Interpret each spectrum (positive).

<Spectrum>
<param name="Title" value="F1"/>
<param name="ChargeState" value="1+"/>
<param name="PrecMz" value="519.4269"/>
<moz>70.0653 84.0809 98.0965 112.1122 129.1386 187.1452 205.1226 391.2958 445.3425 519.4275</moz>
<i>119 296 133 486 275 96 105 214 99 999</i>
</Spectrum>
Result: Tentative formulas, best first: C30H55N4O3+ 0.85. If right, neutral C30H54N4O3, [M+H]+. Assuming C30H55N4O3+: assigned ions: 445.3425 C27H45N2O3+, 391.2958 C23H39N2O3+, 205.1226 C13H17O2+, 129.1386 C7H17N2+, 112.1122 C7H14N+, 98.0965 C6H12N+, 84.0809 C5H10N+, 70.0653 C4H8N+. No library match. Observed at 6.2 min. CE 32.

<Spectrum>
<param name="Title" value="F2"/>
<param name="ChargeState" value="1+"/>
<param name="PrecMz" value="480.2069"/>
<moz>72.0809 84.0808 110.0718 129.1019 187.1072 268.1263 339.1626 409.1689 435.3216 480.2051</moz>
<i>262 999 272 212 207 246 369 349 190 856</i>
<label>"C4H10N+" "C5H10N+" "C5H8N3+" "C6H13N2O+" "C8H15N2O3+" "" "" "C16H26N4NaO7+ loss of C3H5NO" "" "C19H31N5NaO8+ (precursor)"</label>
</Spectrum>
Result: C19H31N5NaO8+; most likely C19H31N5O8 as [M+Na]+. No structure assigned. This ion alone may not settle the call. The spectrum may be mixed. Observed at 6.2 min. CE 32.

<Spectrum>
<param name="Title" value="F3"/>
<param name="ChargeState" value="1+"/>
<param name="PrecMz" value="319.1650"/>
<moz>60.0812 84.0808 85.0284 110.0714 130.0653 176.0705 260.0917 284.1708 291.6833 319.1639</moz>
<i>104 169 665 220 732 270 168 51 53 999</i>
<label>"C3H10N+" "C5H10N+" "C4H5O2+" "" "C9H8N+" "C10H10NO2+" "C14H14NO4+ loss of C3H9N" "" "" "C17H23N2O4+ (precursor)"</label>
</Spectrum>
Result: [M+H]+ of C17H22N2O4; best candidate, uncertain: C[N+](C)(C)CC(CC(=O)[O-])OC(=O)Cc1c[nH]c2ccccc12. Observed at 6.1 min. CE 32.
Chance of each structure for C17H22N2O4 [M+H]+: C[N+](C)(C)CC(CC(=O)[O-])OC(=O)Cc1c[nH]c2ccccc12, p=0.64; other, p=0.36

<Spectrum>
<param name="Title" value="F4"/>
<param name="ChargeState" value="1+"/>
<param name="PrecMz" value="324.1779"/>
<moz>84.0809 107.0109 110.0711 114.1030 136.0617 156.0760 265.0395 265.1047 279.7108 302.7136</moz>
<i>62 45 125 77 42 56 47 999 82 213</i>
<label>"C5H10N+" "C4H4NaO2+" "" "" "" "" "" "C12H18NaO5+ loss of C3H9N" "" ""</label>
</Spectrum>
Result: Tentative composition C15H27NNaO5+. A better scan would help confirm this. Observed at 6.2 min. CE 32.

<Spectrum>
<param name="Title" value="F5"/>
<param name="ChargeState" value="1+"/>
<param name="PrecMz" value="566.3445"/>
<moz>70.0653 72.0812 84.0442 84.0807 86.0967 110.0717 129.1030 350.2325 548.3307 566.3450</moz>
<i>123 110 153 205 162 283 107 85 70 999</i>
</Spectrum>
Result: Fragments with one fitting formula: 110.0717 C5H8N3+, 86.0967 C5H12N+, 84.0807 C5H10N+, 84.0442 C4H6NO+, 72.0812 C4H10N+, 70.0653 C4H8N+. Often a marker: 110.0717 (histidine immonium), 86.0967 (leucine or isoleucine immonium), 84.0807 (lysine or pipecolate immonium); isomers are possible. Tentative formulas, best first: C29H48N3O8+ 0.21. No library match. The spectrum may be mixed. Observed at 6.0 min. CE 32.

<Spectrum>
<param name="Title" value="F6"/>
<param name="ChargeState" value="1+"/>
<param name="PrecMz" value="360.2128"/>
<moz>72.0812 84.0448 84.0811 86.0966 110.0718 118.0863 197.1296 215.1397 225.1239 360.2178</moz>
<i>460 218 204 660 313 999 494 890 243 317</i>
<label>"C4H10N+" "C4H6NO+" "C5H10N+" "C5H12N+" "C5H8N3+" "C5H12NO2+" "" "C10H19N2O3+" "C11H17N2O3+" ""</label>
</Spectrum>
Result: Tentatively Glu-Ile-Val, CCC(C)C(NC(=O)C(N)CCC(=O)O)C(=O)NC(C(=O)O)C(C)C or a related isomer (C16H29N3O6, [M+H]+). Likely class: Polypeptides. Observed at 6.1 min. CE 32.
Chance of each structure for C16H29N3O6 [M+H]+: Glu-Ile-Val, CCC(C)C(NC(=O)C(N)CCC(=O)O)C(=O)NC(C(=O)O)C(C)C, p=0.34; Glu-Leu-Val, CC(C)CC(NC(=O)C(N)CCC(=O)O)C(=O)NC(C(=O)O)C(C)C, p=0.09; other, p=0.57

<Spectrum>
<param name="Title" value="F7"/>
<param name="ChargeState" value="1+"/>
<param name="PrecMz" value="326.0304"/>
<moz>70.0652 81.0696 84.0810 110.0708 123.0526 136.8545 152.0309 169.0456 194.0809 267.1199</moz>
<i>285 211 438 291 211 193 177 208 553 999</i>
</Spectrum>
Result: Fragments with one fitting formula: 110.0708 C5H8N3+, 84.0810 C5H10N+, 81.0696 C6H9+, 70.0652 C4H8N+. Often a marker: 110.0708 (histidine immonium), 84.0810 (lysine or pipecolate immonium), 70.0652 (proline immonium); isomers are possible. No confident formula. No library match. Observed at 6.1 min. CE 32.

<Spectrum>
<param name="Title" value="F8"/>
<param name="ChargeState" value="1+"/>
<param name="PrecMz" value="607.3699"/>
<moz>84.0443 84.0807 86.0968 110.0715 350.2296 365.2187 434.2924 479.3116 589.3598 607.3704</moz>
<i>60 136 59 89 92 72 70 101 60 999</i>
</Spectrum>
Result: Neutral losses: H2O to 589.3598. Tentative formulas, best first: C31H51N4O8+ 0.86. If right, neutral C31H50N4O8, [M+H]+. Assuming C31H51N4O8+: main product ions: 589.3598 C31H49N4O7+, 479.3116 C26H43N2O6+, 350.2296 C15H32N3O6+, 110.0715 C5H8N3+, 86.0968 C5H12N+, 84.0807 C5H10N+, 84.0443 C4H6NO+. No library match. Observed at 6.0 min. CE 32.

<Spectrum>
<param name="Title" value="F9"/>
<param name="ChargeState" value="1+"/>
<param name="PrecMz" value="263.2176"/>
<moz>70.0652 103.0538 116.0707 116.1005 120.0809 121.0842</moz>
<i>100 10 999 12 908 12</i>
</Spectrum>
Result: No confident formula. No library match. The spectrum may be mixed. Observed at 6.0 min. CE 32.

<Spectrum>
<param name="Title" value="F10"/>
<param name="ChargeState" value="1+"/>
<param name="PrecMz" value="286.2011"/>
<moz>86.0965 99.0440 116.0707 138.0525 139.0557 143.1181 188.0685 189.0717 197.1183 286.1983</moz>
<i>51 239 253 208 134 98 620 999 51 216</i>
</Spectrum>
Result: Tentative composition C15H28NO4+. A better scan would help confirm this. The spectrum may be mixed. Observed at 6.1 min. CE 32.

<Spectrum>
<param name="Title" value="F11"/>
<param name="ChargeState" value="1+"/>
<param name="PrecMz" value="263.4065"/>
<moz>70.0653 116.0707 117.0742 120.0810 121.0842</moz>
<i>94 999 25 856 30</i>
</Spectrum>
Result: No confident formula. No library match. The spectrum may be mixed. Observed at 6.2 min. CE 32.

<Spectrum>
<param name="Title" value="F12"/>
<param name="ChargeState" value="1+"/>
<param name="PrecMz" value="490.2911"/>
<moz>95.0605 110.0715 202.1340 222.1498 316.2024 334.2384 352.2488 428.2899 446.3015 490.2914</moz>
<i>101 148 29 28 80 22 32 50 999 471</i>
<label>"C5H7N2+" "C5H8N3+" "" "" "C18H26N3O2+" "" "" "C25H38N3O3+ loss of CH2O3" "C25H40N3O4+ loss of CO2" "C26H40N3O6+ (precursor)"</label>
</Spectrum>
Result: Tentative composition C26H40N3O6+. Observed at 6.2 min. CE 32.

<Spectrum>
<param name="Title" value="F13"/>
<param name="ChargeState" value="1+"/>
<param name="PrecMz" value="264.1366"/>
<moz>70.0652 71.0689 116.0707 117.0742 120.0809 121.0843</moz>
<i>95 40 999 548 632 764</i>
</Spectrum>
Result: Fragments with one fitting formula: 120.0809 C8H10N+, 116.0707 C5H10NO2+, 70.0652 C4H8N+. Often a marker: 120.0809 (phenylalanine immonium); isomers are possible. No confident formula. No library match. The spectrum may be mixed. Observed at 6.1 min. CE 32.

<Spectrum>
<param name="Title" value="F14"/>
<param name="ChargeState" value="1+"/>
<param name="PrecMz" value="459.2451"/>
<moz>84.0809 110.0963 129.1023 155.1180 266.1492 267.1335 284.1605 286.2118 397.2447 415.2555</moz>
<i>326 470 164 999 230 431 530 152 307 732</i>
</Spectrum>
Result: Neutral losses: CO2 to 415.2555. Fragments with one fitting formula: 155.1180 C8H15N2O+, 129.1023 C6H13N2O+, 110.0963 C7H12N+, 84.0809 C5H10N+. Often a marker: 84.0809 (lysine or pipecolate immonium); isomers are possible. Tentative formulas, best first: C20H35N4O8+ 0.37. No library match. Observed at 6.0 min. CE 32.

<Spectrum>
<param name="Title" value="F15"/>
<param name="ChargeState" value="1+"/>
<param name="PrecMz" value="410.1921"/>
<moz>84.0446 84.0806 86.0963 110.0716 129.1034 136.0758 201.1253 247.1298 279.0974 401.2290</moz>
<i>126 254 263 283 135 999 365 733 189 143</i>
<label>"C4H6NO+" "C5H10N+" "C5H12N+" "C5H8N3+" "" "C8H10NO+" "C12H15N3+•" "C10H19N2O5+" "C13H15N2O5+" ""</label>
</Spectrum>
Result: Tentatively Tyr-Asp-Leu, CC(C)CC(NC(=O)C(CC(=O)O)NC(=O)C(N)Cc1ccc(O)cc1)C(=O)O or a related isomer (C19H27N3O7, [M+H]+). Observed at 6.1 min. CE 32.
Chance of each structure for C19H27N3O7 [M+H]+: Tyr-Asp-Leu, CC(C)CC(NC(=O)C(CC(=O)O)NC(=O)C(N)Cc1ccc(O)cc1)C(=O)O, p=0.06; Tyr-Asp-Ile, CCC(C)C(NC(=O)C(CC(=O)O)NC(=O)C(N)Cc1ccc(O)cc1)C(=O)O, p=0.04; other, p=0.90

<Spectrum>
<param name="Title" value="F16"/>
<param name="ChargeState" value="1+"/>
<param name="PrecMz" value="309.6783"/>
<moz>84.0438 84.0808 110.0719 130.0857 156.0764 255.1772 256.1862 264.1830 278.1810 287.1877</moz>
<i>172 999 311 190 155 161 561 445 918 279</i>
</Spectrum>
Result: Fragments with one fitting formula: 84.0808 C5H10N+. Often a marker: 84.0808 (lysine or pipecolate immonium); isomers are possible. No confident formula. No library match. The spectrum may be mixed. Observed at 6.1 min. CE 32.

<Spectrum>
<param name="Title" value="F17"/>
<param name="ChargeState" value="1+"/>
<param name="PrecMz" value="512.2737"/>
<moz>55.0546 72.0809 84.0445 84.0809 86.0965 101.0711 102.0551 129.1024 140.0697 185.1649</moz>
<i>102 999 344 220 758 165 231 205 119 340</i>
<label>"C4H7+" "C4H10N+" "C4H6NO+" "C5H10N+" "C5H12N+" "C4H9N2O+" "C4H8NO2+" "C6H13N2O+" "" "C10H21N2O+"</label>
</Spectrum>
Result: Tentative composition C23H38N5O8+. This ion alone may not settle the call. The spectrum may be mixed. Observed at 6.2 min. CE 32.

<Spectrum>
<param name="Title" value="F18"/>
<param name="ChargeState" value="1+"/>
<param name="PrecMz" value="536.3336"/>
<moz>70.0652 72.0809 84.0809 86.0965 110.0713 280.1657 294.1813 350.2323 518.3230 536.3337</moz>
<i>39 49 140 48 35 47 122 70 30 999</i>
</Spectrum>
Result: Tentative formulas, best first: C28H46N3O7+ 0.68. If right, neutral C28H45N3O7, [M+H]+. Assuming C28H46N3O7+: assigned ions: 518.3230 C28H44N3O6+, 350.2323 C20H32NO4+, 294.1813 C15H24N3O3+, 280.1657 C14H22N3O3+, 110.0713 C5H8N3+, 86.0965 C5H12N+, 84.0809 C5H10N+, 72.0809 C4H10N+, 70.0652 C4H8N+. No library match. The spectrum may be mixed. Observed at 6.0 min. CE 32.

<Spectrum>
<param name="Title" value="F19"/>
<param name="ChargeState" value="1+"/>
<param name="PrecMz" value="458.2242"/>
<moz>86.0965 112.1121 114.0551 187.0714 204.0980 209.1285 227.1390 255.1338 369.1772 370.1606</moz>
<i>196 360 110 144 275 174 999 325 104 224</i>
<label>"C5H12N+" "C7H14N+" "C5H8NO2+" "C7H11N2O4+" "C7H14N3O4+" "C11H17N2O2+" "C11H19N2O3+" "C12H19N2O4+" "C16H25N4O6+ loss of C3H7NO2" "C16H24N3O7+ loss of C3H8N2O"</label>
</Spectrum>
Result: C19H32N5O8+; most likely C19H31N5O8 as [M+H]+. No structure assigned. Observed at 6.2 min. CE 32.

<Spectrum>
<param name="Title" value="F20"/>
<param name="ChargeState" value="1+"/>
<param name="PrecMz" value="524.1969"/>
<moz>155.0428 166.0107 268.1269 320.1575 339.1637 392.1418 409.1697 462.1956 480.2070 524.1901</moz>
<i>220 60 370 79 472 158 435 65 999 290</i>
<label>"C4H8N2NaO3+" "C5H5NNaO4+" "C10H19N3NaO4+" "" "C13H24N4NaO5+" "" "C16H26N4NaO7+" "C19H29N5NaO7+ loss of CH2O3" "C19H31N5NaO8+ loss of CO2" ""</label>
</Spectrum>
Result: C20H31N5NaO10+; most likely C20H31N5O10 as [M+Na]+. No structure assigned. This ion alone may not settle the call. Observed at 6.2 min. CE 32.

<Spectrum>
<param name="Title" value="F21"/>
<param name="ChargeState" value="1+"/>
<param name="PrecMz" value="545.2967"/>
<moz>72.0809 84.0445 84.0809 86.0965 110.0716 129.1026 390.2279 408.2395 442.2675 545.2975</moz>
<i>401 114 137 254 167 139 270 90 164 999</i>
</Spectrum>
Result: Fragments with one fitting formula: 129.1026 C6H13N2O+, 110.0716 C5H8N3+, 86.0965 C5H12N+, 84.0809 C5H10N+, 84.0445 C4H6NO+, 72.0809 C4H10N+. Often a marker: 110.0716 (histidine immonium), 86.0965 (leucine or isoleucine immonium), 84.0809 (lysine or pipecolate immonium); isomers are possible. Tentative formulas, best first: C28H41N4O7+ 0.49. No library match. Observed at 6.1 min. CE 32.

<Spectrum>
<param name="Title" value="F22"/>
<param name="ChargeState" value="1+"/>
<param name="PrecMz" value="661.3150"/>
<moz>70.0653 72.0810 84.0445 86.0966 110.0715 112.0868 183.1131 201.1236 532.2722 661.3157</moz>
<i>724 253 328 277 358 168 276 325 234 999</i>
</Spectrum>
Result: Neutral losses: C5H7NO3 to 532.2722. Fragments with one fitting formula: 112.0868 C5H10N3+, 110.0715 C5H8N3+, 86.0966 C5H12N+, 84.0445 C4H6NO+, 72.0810 C4H10N+, 70.0653 C4H8N+. Often a marker: 110.0715 (histidine immonium), 86.0966 (leucine or isoleucine immonium), 84.0445 (glutamate or glutamine fragment); isomers are possible. Tentative formulas, best first: C26H45N8O12+ 0.27. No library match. Observed at 6.0 min. CE 32.

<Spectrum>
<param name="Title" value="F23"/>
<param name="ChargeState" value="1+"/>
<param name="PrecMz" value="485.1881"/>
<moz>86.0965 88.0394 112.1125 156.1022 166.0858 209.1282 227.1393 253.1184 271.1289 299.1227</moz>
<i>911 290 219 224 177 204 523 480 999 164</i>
<label>"C5H12N+" "C3H6NO2+" "C7H14N+" "C8H14NO2+" "C9H12NO2+" "C11H17N2O2+" "C11H19N2O3+" "C12H17N2O4+" "C12H19N2O5+" ""</label>
</Spectrum>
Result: Tentative composition C20H29N4O10+. This ion alone may not settle the call. Observed at 6.2 min. CE 32.

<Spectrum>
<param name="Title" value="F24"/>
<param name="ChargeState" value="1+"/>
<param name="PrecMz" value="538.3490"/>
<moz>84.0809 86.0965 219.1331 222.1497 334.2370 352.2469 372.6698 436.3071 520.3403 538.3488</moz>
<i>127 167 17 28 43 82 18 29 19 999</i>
<label>"C5H10N+" "C5H12N+" "C9H19N2O4+" "C13H20NO2+" "C20H32NO3+" "" "" "C25H42NO5+" "C28H46N3O6+ loss of H2O" "C28H48N3O7+ (precursor)"</label>
</Spectrum>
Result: Tentative composition C28H48N3O7+. The spectrum may be mixed. Observed at 6.2 min. CE 32.

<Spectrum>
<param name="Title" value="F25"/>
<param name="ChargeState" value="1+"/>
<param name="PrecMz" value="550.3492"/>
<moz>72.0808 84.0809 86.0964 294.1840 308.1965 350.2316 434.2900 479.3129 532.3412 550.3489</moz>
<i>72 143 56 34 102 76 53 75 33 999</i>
<label>"C4H10N+" "C5H10N+" "C5H12N+" "" "C16H26N3O3+" "C20H32NO4+" "C25H40NO5+" "C26H43N2O6+ loss of C3H5NO" "" "C29H48N3O7+ (precursor)"</label>
</Spectrum>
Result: Tentative composition C29H48N3O7+. Observed at 6.1 min. CE 32.

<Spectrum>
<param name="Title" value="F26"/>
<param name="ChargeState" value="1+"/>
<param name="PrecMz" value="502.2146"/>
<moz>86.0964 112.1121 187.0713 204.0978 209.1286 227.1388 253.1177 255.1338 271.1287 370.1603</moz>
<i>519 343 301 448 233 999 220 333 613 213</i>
<label>"C5H12N+" "C7H14N+" "C7H11N2O4+" "C7H14N3O4+" "C11H17N2O2+" "C11H19N2O3+" "C12H17N2O4+" "C12H19N2O4+" "C12H19N2O5+" "C16H24N3O7+"</label>
</Spectrum>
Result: C20H32N5O10+; most likely C20H31N5O10 as [M+H]+. No structure assigned. Observed at 6.2 min. CE 32.

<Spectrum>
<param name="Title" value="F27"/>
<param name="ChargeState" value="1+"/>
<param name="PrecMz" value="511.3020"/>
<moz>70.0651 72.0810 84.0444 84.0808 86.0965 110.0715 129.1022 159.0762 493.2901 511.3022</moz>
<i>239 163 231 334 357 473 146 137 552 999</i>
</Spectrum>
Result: Fragments with one fitting formula: 159.0762 C6H11N2O3+, 129.1022 C6H13N2O+, 110.0715 C5H8N3+, 86.0965 C5H12N+, 84.0808 C5H10N+, 84.0444 C4H6NO+, 72.0810 C4H10N+, 70.0651 C4H8N+. Often a marker: 110.0715 (histidine immonium), 86.0965 (leucine or isoleucine immonium), 84.0808 (lysine or pipecolate immonium); isomers are possible. No confident formula. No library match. The spectrum may be mixed. Observed at 6.1 min. CE 32.

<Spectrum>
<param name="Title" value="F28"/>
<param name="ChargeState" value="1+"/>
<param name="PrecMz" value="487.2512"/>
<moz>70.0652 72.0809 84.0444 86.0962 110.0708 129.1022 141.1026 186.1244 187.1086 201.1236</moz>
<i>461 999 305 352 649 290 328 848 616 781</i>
<label>"C4H8N+" "C4H10N+" "C4H6NO+" "C5H12N+" "C5H8N3+" "C6H13N2O+" "C7H13N2O+" "C8H16N3O2+" "C8H15N2O3+" "C9H17N2O3+"</label>
</Spectrum>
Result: Tentative composition C20H35N6O8+. The call may need more than this one scan. The spectrum may be mixed. Observed at 6.1 min. CE 32.
Chance of each structure for C20H34N6O8 [M+H]+: CC(NC(=O)C(N)CC(=O)O)C(=O)NCC(=O)N1CCCC1C(=O)NC(CCCCN)C(=O)O (in silico), p=0.15; other, p=0.85

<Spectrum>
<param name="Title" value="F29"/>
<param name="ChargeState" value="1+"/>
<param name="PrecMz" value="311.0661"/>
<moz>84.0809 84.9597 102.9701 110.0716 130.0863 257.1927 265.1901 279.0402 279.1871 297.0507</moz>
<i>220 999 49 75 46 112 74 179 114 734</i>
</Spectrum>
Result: Reads as inorganic or metal-containing ion. The spectrum may be mixed. Observed at 6.0 min. CE 32.

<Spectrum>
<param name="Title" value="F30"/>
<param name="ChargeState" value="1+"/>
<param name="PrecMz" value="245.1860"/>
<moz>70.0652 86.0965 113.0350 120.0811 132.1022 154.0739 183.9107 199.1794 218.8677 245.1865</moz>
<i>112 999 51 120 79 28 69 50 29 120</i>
<label>"C4H8N+" "C5H12N+" "C4H5N2O2+" "C8H10N+" "C6H14NO2+" "" "" "" "" "C12H25N2O3+ (precursor)"</label>
</Spectrum>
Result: [M+H]+ of C12H24N2O3; probably H-Ile-Leu-OH, CCC(C)C(N)C(=O)NC(CC(C)C)C(=O)O or a near isomer. Likely class: Carboxylic acids and derivatives. Observed at 6.0 min. CE 32.
Chance of each structure for C12H24N2O3 [M+H]+: Leucylleucine, CC(C)CC(N)C(=O)NC(CC(C)C)C(=O)O, p=0.30; H-Leu-Ile-OH, CCC(C)C(NC(=O)C(N)CC(C)C)C(=O)O, p=0.08; H-Ile-Leu-OH, CCC(C)C(N)C(=O)NC(CC(C)C)C(=O)O, p=0.06; Isoleucylisoleucine, CCC(C)C(N)C(=O)NC(C(=O)O)C(C)CC, p=0.04; other, p=0.52

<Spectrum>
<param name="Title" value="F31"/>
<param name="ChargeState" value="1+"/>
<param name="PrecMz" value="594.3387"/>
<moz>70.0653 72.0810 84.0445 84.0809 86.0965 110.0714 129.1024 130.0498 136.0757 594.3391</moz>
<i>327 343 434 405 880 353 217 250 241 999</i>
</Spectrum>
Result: Tentative formulas, best first: C30H48N3O9+ 0.58. Assuming C30H48N3O9+: peaks explained: 136.0757 C8H10NO+, 130.0498 C5H8NO3+, 129.1024 C6H13N2O+, 110.0714 C5H8N3+, 86.0965 C5H12N+, 84.0809 C5H10N+, 84.0445 C4H6NO+, 72.0810 C4H10N+, 70.0653 C4H8N+. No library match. The spectrum may be mixed. Observed at 6.2 min. CE 32.

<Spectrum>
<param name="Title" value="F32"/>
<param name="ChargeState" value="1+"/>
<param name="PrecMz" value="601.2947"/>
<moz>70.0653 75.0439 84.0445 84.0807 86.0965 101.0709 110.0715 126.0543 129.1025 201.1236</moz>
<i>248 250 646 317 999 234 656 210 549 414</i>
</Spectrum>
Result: Fragments with one fitting formula: 129.1025 C6H13N2O+, 110.0715 C5H8N3+, 101.0709 C4H9N2O+, 86.0965 C5H12N+, 84.0807 C5H10N+, 84.0445 C4H6NO+, 75.0439 C3H7O2+, 70.0653 C4H8N+. Often a marker: 110.0715 (histidine immonium), 86.0965 (leucine or isoleucine immonium), 84.0807 (lysine or pipecolate immonium); isomers are possible. No confident formula. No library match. The spectrum may be mixed. Observed at 6.1 min. CE 32.

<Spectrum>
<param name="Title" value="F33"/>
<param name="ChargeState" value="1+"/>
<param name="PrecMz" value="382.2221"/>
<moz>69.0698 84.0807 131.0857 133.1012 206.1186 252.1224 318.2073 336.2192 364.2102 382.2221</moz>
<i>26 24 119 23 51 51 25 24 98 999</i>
<label>"C5H9+" "C5H10N+" "C10H11+" "C10H13+" "C12H16NO2+" "C13H18NO4+" "C19H28NO3+ loss of CH2O2 + H2O" "" "" "C20H32NO6+ (precursor)"</label>
</Spectrum>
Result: C20H32NO6+; most likely C20H31NO6 as [M+H]+. No structure assigned. Observed at 6.2 min. CE 32.

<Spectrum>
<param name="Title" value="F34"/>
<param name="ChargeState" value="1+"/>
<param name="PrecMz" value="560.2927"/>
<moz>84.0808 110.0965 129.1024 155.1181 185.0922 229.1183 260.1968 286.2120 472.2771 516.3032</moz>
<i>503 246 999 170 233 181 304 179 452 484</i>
<label>"C5H10N+" "C7H12N+" "C6H13N2O+" "C8H15N2O+" "C8H13N2O3+" "C10H17N2O4+" "C12H26N3O3+" "C14H28N3O3+" "C21H38N5O7+ loss of C3H4O3" "C23H42N5O8+ loss of CO2"</label>
</Spectrum>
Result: C24H42N5O10+; most likely C24H41N5O10 as [M+H]+. No structure assigned. A better scan would help confirm this. Observed at 6.2 min. CE 32.

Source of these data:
Species: Homo sapiens
Acquired on: Thermo Q Exactive HF-X Orbitrap
Preparation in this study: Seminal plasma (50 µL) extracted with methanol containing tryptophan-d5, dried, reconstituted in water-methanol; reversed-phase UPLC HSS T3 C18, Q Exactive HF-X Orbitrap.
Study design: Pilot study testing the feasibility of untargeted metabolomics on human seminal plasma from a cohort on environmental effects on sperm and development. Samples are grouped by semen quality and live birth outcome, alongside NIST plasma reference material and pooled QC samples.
Birth outcome: Live birth
Material: seminal plasma
Clinical group: normal semen quality
Project: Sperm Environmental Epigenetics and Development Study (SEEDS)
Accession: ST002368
